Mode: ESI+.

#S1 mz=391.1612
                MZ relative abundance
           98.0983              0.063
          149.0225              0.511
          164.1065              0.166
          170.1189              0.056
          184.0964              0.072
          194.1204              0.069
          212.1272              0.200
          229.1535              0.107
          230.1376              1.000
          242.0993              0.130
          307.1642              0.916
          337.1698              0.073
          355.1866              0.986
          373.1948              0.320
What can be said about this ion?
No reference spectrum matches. No formula scored well. Neutral losses: HCl to 355.1866. Low-mass fragments fit 170.1189 C9H16NO2+. tR 151 s.

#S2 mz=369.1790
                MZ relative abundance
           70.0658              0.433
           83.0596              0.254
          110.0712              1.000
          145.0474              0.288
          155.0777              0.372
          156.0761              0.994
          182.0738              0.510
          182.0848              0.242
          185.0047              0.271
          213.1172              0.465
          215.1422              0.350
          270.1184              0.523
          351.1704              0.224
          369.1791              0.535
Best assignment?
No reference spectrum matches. No formula scored well. Neutral losses: H2O to 351.1704. Low-mass fragments fit 70.0658 C4H8N+. Often a marker: 70.0658 (proline immonium); isomers are possible. tR 154 s.

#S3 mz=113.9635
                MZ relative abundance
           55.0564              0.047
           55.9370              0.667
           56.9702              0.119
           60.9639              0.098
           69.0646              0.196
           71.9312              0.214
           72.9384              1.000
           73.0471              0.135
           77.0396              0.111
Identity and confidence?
Reads as inorganic or metal-containing ion. tR 153 s.

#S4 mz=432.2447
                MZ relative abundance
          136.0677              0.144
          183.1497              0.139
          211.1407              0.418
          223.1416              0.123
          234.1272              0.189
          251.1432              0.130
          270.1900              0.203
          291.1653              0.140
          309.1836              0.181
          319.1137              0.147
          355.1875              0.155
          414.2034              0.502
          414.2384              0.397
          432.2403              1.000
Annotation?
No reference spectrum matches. No formula scored well. tR 151 s.

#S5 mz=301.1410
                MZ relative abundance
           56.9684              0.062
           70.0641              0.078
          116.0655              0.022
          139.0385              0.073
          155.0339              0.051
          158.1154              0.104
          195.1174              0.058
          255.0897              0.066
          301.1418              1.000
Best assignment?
Ion formula probably C13H21N2O6+. Another ion of the same compound would help confirm this. tR 156 s.

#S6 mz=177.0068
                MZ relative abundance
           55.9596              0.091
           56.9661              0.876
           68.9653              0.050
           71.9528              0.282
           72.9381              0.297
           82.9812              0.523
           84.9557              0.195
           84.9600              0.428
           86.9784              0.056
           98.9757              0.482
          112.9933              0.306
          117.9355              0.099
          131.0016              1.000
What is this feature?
Reads as calcium adduct ion (CaC4H9O5+). tR 155 s.

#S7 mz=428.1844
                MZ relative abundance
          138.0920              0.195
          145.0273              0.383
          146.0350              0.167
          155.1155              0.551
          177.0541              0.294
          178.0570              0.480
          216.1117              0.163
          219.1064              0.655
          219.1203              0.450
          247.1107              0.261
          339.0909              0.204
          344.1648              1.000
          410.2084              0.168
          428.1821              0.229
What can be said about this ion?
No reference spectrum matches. No formula scored well. tR 154 s.

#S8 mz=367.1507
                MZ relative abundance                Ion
          118.0652              0.519           C8H8N+
          120.0795              0.682
          121.0846              0.578
          130.0659              0.616           C9H8N+
          144.0814              0.532         C10H10N+
          146.0616              0.795
          156.0811              0.480         C11H10N+
          188.0713              1.000       C11H10NO2+
          229.0963              0.869      C13H13N2O2+
          230.0812              0.382       C13H12NO3+
          258.1153              0.443
          332.0986              0.394
          332.1136              0.438 C17H18NO6+ (loss of H2O + NH3)
          349.1277              0.538
Which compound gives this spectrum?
Likely formula C17H22N2O7 ([M+H]+, ion C17H23N2O7+). tR 150 s.
Chance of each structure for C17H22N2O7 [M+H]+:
- 1-beta-D-Glucopyranosyl-L-tryptophan, NC(Cc1cn(C2OC(CO)C(O)C(O)C2O)c2ccccc12)C(=O)O 0.20
- something else 0.80

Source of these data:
Source given for the study: vinegar
MS platform: Agilent 5977B,  TripleTOF5600
Sample metadata: material: commercial vinegar
Data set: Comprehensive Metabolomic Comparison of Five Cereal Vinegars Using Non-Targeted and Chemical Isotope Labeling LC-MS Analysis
